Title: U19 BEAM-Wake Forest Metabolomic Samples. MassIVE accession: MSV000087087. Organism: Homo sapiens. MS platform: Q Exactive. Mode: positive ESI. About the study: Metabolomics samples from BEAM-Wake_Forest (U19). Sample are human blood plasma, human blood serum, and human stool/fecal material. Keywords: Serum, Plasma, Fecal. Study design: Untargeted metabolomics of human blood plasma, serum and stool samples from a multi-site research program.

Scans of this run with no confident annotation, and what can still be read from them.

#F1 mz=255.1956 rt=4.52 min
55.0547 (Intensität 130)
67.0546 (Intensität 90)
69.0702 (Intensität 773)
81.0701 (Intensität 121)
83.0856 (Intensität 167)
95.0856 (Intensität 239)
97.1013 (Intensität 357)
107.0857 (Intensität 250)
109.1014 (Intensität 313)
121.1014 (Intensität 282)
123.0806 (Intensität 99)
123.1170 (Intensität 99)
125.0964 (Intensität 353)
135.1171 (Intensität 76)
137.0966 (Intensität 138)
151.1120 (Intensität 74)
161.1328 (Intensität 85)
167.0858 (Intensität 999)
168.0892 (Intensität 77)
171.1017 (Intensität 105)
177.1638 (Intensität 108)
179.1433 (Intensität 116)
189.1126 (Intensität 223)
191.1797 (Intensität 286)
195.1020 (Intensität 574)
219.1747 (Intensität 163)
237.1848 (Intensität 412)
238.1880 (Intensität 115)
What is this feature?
C15H27O3+; most likely C15H26O3 as [M+H]+. No structure assigned.
Annotated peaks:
55.0547 = C4H7+
67.0546 = C5H7+
69.0702 = C5H9+
81.0701 = C6H9+
83.0856 = C6H11+
95.0856 = C7H11+
97.1013 = C7H13+
107.0857 = C8H11+
109.1014 = C8H13+
121.1014 = C9H13+
123.0806 = C8H11O+
123.1170 = C9H15+
125.0964 = C8H13O+
135.1171 = C10H15+
137.0966 = C9H13O+
151.1120 = C10H15O+
161.1328 = C12H17+
171.1017 = C9H15O3+
177.1638 = C13H21+
179.1433 = C12H19O+
191.1797 = C14H23+
219.1747 = C15H23O+
237.1848 = C15H25O2+

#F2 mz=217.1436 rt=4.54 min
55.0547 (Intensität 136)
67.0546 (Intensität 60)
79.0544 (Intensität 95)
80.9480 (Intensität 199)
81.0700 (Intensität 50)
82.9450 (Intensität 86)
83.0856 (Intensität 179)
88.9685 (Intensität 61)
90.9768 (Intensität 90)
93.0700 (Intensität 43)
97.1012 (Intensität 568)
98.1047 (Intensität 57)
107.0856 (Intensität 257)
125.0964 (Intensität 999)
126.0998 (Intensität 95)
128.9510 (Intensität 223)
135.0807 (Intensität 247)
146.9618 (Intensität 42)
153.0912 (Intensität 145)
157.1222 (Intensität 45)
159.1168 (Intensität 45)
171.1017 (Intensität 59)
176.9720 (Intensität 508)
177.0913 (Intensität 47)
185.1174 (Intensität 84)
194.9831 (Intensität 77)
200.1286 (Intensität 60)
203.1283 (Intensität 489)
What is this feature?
[M+H]+ of C11H20O4; a weak lead is 10-Methoxy-10-oxodecanoic acid, COC(=O)CCCCCCCCC(=O)O or something close to it. Class: Fatty Acyls. A better scan would help confirm this.
Annotated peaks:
55.0547 = C4H7+
67.0546 = C5H7+
79.0544 = C6H7+
81.0700 = C6H9+
83.0856 = C6H11+
93.0700 = C7H9+
97.1012 = C7H13+
107.0856 = C8H11+
125.0964 = C8H13O+
135.0807 = C9H11O+
153.0912 = C9H13O2+
157.1222 = C9H17O2+
171.1017 = C9H15O3+
185.1174 = C10H17O3+
203.1283 = C10H19O4+
Structure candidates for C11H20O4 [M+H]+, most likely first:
Dimethyl azelate, COC(=O)CCCCCCCC(=O)OC (0.21)
azelaic acid monoethyl ester, CCOC(=O)CCCCCCCC(=O)O (0.15)
10-Methoxy-10-oxodecanoic acid, COC(=O)CCCCCCCCC(=O)O (0.04)
Undecanedioic acid, O=C(O)CCCCCCCCCC(=O)O (0.03)
something else (0.57)

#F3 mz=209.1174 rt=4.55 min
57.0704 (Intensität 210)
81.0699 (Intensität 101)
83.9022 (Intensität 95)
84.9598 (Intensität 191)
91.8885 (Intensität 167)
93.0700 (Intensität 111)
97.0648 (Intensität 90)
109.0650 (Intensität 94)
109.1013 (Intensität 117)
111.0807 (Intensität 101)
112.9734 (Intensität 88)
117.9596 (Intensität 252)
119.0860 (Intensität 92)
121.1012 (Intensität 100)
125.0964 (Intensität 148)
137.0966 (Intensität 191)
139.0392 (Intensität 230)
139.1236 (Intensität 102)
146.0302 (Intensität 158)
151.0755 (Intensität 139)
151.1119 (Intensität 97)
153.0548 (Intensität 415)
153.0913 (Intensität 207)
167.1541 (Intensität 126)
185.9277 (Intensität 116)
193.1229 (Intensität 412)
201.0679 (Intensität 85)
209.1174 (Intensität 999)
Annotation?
Ion formula probably C12H17O3+.
Annotated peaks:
57.0704 = C4H9+
81.0699 = C6H9+
93.0700 = C7H9+
97.0648 = C6H9O+
109.0650 = C7H9O+
109.1013 = C8H13+
111.0807 = C7H11O+
119.0860 = C9H11+
121.1012 = C9H13+
125.0964 = C8H13O+
137.0966 = C9H13O+
139.0392 = C7H7O3+
151.0755 = C9H11O2+
151.1119 = C10H15O+
153.0548 = C8H9O3+
153.0913 = C9H13O2+
209.1174 = precursor

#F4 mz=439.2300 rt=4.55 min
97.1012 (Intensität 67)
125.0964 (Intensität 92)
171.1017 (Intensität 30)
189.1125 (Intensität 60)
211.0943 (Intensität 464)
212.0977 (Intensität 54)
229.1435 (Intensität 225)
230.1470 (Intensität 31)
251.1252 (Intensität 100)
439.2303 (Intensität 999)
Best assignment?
Tentatively 9-[2-(8-carboxyoctanoyloxy)propoxy]-9-oxononanoic acid, CC(COC(=O)CCCCCCCC(=O)O)OC(=O)CCCCCCCC(=O)O (C21H36O8, [M+Na]+).
Annotated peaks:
97.1012 = C7H13+
125.0964 = C8H13O+
171.1017 = C9H15O3+
189.1125 = C9H17O4+
211.0943 = C9H16NaO4+
229.1435 = C12H21O4+
251.1252 = C12H20NaO4+
439.2303 = precursor
Structure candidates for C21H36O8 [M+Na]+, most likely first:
9-[2-(8-carboxyoctanoyloxy)propoxy]-9-oxononanoic acid, CC(COC(=O)CCCCCCCC(=O)O)OC(=O)CCCCCCCC(=O)O (0.50)
O=C(O)CCCCCCCC(=O)OCCCOC(=O)CCCCCCCC(=O)O (in silico) (0.03)
something else (0.47)

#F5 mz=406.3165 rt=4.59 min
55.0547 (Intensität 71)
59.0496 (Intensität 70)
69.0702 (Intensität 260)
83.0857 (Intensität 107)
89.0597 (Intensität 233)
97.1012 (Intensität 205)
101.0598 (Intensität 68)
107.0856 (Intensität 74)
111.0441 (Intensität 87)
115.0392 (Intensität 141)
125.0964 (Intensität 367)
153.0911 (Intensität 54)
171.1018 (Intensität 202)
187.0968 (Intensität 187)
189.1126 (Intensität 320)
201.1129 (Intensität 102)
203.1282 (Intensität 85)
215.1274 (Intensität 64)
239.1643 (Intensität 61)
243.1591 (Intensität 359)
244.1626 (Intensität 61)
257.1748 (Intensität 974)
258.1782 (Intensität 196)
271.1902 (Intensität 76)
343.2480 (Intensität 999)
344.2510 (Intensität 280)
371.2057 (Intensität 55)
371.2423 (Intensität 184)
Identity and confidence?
Ion formula probably C21H44NO6+. This ion alone may not settle the call.
Annotated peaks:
55.0547 = C4H7+
59.0496 = C3H7O+
69.0702 = C5H9+
83.0857 = C6H11+
97.1012 = C7H13+
101.0598 = C5H9O2+
107.0856 = C8H11+
111.0441 = C6H7O2+
115.0392 = C5H7O3+
125.0964 = C8H13O+
153.0911 = C9H13O2+
171.1018 = C9H15O3+
187.0968 = C9H15O4+
189.1126 = C9H17O4+
201.1129 = C10H17O4+
203.1282 = C10H19O4+
215.1274 = C11H19O4+
343.2480 = C19H35O5+

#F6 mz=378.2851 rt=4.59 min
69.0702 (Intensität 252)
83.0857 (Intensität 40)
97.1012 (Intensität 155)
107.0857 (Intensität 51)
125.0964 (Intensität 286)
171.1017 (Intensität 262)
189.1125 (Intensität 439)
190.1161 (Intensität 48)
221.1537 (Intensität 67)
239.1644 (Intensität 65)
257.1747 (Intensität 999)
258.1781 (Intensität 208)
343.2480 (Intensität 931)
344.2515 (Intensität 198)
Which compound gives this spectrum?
C19H40NO6+; most likely C19H36O6 as [M+NH4]+. No structure assigned.
Annotated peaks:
69.0702 = C5H9+
83.0857 = C6H11+
97.1012 = C7H13+
107.0857 = C8H11+
125.0964 = C8H13O+
171.1017 = C9H15O3+
189.1125 = C9H17O4+
343.2480 = C19H35O5+
Structure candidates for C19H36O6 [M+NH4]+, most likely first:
CC(C)(CO)COC(=O)CCCCCCCC(=O)OCC(C)(C)CO (in silico) (0.19)
bis(5-hydroxypentyl) nonanedioate, O=C(CCCCCCCC(=O)OCCCCCO)OCCCCCO (0.04)
something else (0.77)

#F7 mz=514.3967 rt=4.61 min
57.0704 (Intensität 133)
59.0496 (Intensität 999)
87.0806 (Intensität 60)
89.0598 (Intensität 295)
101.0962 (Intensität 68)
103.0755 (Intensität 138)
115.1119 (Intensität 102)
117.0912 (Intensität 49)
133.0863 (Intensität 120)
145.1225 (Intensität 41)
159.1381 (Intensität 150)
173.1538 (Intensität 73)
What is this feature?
Ion formula probably C25H56NO9+.
Annotated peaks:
57.0704 = C4H9+
59.0496 = C3H7O+
87.0806 = C5H11O+
89.0598 = C4H9O2+
101.0962 = C6H13O+
103.0755 = C5H11O2+
115.1119 = C7H15O+
117.0912 = C6H13O2+
133.0863 = C6H13O3+
145.1225 = C8H17O2+
159.1381 = C9H19O2+
173.1538 = C10H21O2+

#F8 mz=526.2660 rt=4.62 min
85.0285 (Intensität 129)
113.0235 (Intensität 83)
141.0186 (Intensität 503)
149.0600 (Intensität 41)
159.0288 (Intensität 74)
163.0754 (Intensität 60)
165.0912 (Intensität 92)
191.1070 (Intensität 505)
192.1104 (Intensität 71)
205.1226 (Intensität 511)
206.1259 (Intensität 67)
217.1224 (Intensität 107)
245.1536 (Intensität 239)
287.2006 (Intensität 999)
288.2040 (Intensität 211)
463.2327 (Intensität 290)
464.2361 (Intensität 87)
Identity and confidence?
C26H40NO10+; most likely C26H36O10 as [M+NH4]+. No structure assigned.
Annotated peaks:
85.0285 = C4H5O2+
113.0235 = C5H5O3+
141.0186 = C6H5O4+
149.0600 = C9H9O2+
159.0288 = C6H7O5+
163.0754 = C10H11O2+
165.0912 = C10H13O2+
191.1070 = C12H15O2+
205.1226 = C13H17O2+
217.1224 = C14H17O2+
245.1536 = C16H21O2+
287.2006 = C19H27O2+
463.2327 = C25H35O8+

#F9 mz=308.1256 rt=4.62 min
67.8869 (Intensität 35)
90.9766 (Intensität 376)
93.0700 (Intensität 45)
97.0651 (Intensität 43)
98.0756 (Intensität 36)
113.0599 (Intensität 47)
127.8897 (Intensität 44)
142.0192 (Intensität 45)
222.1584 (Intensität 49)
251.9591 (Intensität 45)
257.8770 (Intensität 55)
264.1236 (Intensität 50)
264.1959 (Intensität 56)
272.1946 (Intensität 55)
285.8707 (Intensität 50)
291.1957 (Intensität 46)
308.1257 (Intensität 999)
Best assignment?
Ion formula C17H19NNaO3+; adduct and structure open. This ion alone may not settle the call.

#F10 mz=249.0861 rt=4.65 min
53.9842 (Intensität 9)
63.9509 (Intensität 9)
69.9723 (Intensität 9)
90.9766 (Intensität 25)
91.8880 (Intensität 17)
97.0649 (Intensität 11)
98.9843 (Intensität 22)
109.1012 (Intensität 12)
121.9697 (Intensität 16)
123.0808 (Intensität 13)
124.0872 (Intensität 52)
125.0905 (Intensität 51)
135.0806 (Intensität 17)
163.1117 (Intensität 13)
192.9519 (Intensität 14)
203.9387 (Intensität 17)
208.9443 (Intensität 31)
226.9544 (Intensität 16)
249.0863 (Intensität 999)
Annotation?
Fragments with one fitting formula: 135.0806 C9H11O+, 123.0808 C8H11O+, 97.0649 C6H9O+. Formula: undetermined. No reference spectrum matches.

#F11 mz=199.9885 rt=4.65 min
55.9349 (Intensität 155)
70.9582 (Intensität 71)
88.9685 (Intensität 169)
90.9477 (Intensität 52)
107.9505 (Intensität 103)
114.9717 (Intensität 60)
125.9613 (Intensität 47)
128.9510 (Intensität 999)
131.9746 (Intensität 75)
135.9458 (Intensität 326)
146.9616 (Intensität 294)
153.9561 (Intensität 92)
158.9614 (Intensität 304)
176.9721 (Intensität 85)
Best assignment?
Likely inorganic or metal-containing ion.

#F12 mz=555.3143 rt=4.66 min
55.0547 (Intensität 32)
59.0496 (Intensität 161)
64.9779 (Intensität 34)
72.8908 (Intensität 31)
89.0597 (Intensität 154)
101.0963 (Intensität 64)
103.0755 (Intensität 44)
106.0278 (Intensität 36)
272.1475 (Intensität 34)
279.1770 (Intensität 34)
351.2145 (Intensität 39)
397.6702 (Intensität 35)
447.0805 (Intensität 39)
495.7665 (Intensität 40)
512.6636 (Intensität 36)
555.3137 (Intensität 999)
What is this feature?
Fragments with one fitting formula: 103.0755 C5H11O2+, 101.0963 C6H13O+, 89.0597 C4H9O2+, 59.0496 C3H7O+, 55.0547 C4H7+. Possible markers: 89.0597 (polyethylene glycol unit). Formula: undetermined. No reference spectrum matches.

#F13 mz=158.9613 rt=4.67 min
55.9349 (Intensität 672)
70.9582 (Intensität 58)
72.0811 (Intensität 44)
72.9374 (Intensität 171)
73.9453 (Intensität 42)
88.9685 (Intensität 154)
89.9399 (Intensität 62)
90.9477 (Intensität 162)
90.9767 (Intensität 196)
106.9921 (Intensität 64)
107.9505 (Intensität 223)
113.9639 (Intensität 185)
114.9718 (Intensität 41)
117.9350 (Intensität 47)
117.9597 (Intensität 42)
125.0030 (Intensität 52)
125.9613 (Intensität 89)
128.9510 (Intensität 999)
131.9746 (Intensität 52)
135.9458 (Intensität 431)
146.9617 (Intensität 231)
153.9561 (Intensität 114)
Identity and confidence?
Likely inorganic or metal-containing ion.

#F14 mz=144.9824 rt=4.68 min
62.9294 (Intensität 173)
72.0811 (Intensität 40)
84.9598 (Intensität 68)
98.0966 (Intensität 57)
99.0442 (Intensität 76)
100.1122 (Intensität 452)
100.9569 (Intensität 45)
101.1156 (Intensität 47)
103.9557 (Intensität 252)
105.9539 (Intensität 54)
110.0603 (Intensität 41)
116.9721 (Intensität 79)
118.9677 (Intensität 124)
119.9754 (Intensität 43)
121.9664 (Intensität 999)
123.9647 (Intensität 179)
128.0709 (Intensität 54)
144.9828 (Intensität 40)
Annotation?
Likely inorganic or metal-containing ion. A better scan would help confirm this.

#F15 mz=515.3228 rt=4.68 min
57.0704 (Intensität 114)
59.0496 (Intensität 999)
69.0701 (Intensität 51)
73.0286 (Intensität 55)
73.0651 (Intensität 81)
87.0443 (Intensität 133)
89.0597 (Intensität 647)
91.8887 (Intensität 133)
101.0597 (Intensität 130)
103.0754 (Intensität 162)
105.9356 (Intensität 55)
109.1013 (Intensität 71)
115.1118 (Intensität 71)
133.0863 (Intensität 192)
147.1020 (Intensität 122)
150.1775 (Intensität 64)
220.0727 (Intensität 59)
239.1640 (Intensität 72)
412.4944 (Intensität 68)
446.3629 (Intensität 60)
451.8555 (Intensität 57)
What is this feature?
Fragments with one fitting formula: 147.1020 C7H15O3+, 133.0863 C6H13O3+, 115.1118 C7H15O+, 109.1013 C8H13+, 103.0754 C5H11O2+, 101.0597 C5H9O2+, 89.0597 C4H9O2+, 87.0443 C4H7O2+, 73.0651 C4H9O+, 73.0286 C3H5O2+, 69.0701 C5H9+, 59.0496 C3H7O+, 57.0704 C4H9+. Possible markers: 133.0863 (polyethylene glycol unit), 89.0597 (polyethylene glycol unit). Tentative formulas, best first: C27H47O9+, score 0.16. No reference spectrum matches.

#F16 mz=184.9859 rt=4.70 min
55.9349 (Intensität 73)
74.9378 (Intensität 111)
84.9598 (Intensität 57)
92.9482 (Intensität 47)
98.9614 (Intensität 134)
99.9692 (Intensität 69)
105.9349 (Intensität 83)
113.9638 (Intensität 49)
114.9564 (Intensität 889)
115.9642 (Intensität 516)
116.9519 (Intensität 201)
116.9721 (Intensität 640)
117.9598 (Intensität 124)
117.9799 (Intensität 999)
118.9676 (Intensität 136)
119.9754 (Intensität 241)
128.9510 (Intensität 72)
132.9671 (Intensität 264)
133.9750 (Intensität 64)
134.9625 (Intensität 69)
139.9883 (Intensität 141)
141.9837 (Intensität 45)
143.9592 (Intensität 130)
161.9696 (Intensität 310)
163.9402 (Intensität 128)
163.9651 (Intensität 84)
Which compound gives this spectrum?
Likely inorganic or metal-containing ion.

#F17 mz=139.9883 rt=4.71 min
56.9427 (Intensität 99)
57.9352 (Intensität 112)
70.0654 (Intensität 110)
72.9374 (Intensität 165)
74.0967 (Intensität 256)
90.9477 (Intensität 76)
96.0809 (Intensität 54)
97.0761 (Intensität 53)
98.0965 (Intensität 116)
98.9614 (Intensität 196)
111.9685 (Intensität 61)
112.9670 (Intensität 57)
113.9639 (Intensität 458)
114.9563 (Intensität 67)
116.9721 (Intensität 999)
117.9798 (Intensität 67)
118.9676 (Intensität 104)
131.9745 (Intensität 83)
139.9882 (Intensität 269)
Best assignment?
Likely inorganic or metal-containing ion.

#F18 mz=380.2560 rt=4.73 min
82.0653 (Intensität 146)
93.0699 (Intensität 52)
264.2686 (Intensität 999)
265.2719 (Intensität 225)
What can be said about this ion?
Probably SPBP 18:1;O2, C18H38NO5P, as [M+H]+. Some main peaks are unassigned, so the spectrum may be mixed.

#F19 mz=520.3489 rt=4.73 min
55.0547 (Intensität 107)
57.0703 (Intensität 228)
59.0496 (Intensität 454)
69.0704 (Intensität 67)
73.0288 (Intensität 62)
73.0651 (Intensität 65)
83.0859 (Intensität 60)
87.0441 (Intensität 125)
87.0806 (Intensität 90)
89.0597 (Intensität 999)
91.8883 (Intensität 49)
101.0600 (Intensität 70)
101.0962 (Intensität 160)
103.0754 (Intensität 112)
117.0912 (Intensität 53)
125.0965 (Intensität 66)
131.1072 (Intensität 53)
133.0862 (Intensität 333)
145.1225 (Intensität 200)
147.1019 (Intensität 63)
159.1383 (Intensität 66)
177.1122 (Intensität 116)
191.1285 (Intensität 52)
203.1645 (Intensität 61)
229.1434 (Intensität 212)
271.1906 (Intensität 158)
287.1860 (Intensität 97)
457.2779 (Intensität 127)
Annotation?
Fragments with one fitting formula: 159.1383 C9H19O2+, 147.1019 C7H15O3+, 145.1225 C8H17O2+, 133.0862 C6H13O3+, 131.1072 C7H15O2+, 125.0965 C8H13O+, 117.0912 C6H13O2+, 103.0754 C5H11O2+, 101.0962 C6H13O+, 101.0600 C5H9O2+, 89.0597 C4H9O2+, 87.0806 C5H11O+, 87.0441 C4H7O2+, 83.0859 C6H11+, 73.0651 C4H9O+, 73.0288 C3H5O2+, 69.0704 C5H9+, 59.0496 C3H7O+, 57.0703 C4H9+, 55.0547 C4H7+. Possible markers: 133.0862 (polyethylene glycol unit), 89.0597 (polyethylene glycol unit). Tentative formulas, best first: C26H50NO9+, score 0.46. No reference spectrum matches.
